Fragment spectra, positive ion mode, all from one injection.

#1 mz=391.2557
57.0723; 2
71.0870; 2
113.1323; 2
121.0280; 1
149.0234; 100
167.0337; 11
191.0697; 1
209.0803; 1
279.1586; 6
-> Ranked ion formulas (unconfirmed): C22H35N2O4+ (88% of fragment height). Eluted at 12.5 min.

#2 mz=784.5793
184.0721; 44 C5H15NO4P+
369.3503; 1
370.3506; 3
371.3586; 5
372.3594; 2
391.2838; 3
492.4039; 4 C30H54NO4+
599.4948; 1
671.5605; 2
671.6374; 3
723.4824; 1
756.1447; 2
758.5645; 100 C42H81NO8P+
782.5655; 69
782.7159; 1
784.5795; 51 C44H83NO8P+ precursor
-> Best ion formula, uncertain: C44H83NO8P+. Eluted at 11.1 min.

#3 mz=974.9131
88.1128; 9
265.2511; 1
339.2872; 1
575.4995; 2
577.5175; 6 C37H69O4+
579.5323; 1
603.5314; 35 C39H71O4+
605.5474; 50 C39H73O4+
607.5620; 6 C39H75O4+
631.5636; 8 C41H75O4+
887.8004; 1
904.8266; 20 C57H110NO6+
971.7768; 1
974.9062; 100 C62H120NO6+ precursor
-> Best ion formula, uncertain: C62H120NO6+. Class: Glycerolipids. Eluted at 10.9 min.

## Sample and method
Source: Homo sapiens
Material: plasma
Project: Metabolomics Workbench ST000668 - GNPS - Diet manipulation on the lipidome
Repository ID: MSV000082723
